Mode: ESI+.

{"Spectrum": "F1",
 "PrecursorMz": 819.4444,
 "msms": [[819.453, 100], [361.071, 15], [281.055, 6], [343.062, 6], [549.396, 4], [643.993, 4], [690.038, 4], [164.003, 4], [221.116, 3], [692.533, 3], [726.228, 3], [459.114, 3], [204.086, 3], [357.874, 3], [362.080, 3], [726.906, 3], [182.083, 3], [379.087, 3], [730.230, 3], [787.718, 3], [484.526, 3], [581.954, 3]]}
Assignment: Best ion formula, uncertain: C42H68NaO14+. Retention 4.8 min.

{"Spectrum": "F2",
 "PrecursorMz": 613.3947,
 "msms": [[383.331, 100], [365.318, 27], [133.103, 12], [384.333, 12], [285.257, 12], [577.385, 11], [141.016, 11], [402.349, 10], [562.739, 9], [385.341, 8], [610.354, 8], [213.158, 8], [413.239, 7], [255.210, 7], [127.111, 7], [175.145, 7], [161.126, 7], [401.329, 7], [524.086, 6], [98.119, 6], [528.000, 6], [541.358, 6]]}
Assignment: C33H57O10+; most likely C33H56O10 as [M+H]+. No structure assigned. Estimated probability 0.74. Retention 4.8 min.
Peak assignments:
- 127.111: C8H15O+
- 133.103: C10H13+
- 141.016: C6H5O4+
- 255.210: C19H27+
- 285.257: C21H33+
- 383.331: C27H43O+
- 401.329: C23H45O5+
- 413.239: C18H37O10+
- 541.358: C33H49O6+ (H8O4 lost)
Possible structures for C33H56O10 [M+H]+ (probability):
- cholestane-3,7,12,25-tetrol-3-glucuronide, CC(CCCC(C)(C)O)C1CCC2C3C(O)CC4CC(OC5OC(C(=O)O)C(O)C(O)C5O)CCC4(C)C3CC(O)C12C, p=35%
- something else, p=65%

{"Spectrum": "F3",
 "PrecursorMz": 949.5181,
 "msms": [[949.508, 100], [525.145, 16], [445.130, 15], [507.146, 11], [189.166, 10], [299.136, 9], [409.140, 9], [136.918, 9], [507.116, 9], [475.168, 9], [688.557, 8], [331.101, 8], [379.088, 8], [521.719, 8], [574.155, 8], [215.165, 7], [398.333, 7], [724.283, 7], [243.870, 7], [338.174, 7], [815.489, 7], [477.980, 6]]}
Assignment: Tentatively CC1OC(OC2C(OC3C(OC4CCC5(C)C(CCC6(C)C5CC=C5C7CC(C)(C)CC(O)C7(C)CCC56C)C4(C)C)OC(C(=O)O)C(O)C3O)OC(CO)C(O)C2O)C(O)C(O)C1O or a related isomer (C48H78O17, [M+Na]+). This scan alone may not settle the call. Estimated probability 0.64. Retention 4.8 min.
Peak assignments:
- 189.166: C14H21+
- 215.165: C12H23O3+
- 299.136: C11H23O9+
- 949.508: C48H78NaO17+ (precursor)
Possible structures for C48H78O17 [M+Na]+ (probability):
- CC1OC(OC2C(OC3C(OC4CCC5(C)C(CCC6(C)C5CC=C5C7CC(C)(C)CC(O)C7(C)CCC56C)C4(C)C)OC(C(=O)O)C(O)C3O)OC(CO)C(O)C2O)C(O)C(O)C1O, p=27%
- COC(=O)C12CCC(C)(C)CC1C1=CCC3C4(C)CCC(OC5OCC(OC6OC(CO)C(O)C(O)C6O)C(O)C5OC5OC(C)C(O)C(O)C5O)C(C)(CO)C4CCC3(C)C1(C)CC2, p=3%
- COC(=O)C12CCC(C)(C)CC1C1=CCC3C4(C)CCC(OC5OC(CO)C(OC6OCC(O)C(O)C6O)C(O)C5OC5OC(C)C(O)C(O)C5O)C(C)(C)C4CCC3(C)C1(C)CC2O, p=3%
- CC1OC(OC2C(O)C(CO)OC(OC3CCC4(C)C(CCC5(C)C4CC=C4C6CC(C)(C)CCC6(C(=O)OC6OC(CO)C(O)C(O)C6O)CCC45C)C3(C)C)C2O)C(O)C(O)C1O, p=3%
- something else, p=64%

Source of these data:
Sample origin: Homo sapiens
Acquired on: impact
Sample metadata: method: C18 reverse phase, ESI positive, Maxis Impact HD; clinical group: healthy; material: feces; time: day 24; extract: ethanol-water (9:1)
Study: Malawi Legume Study
Tags: Stool, metabolomics
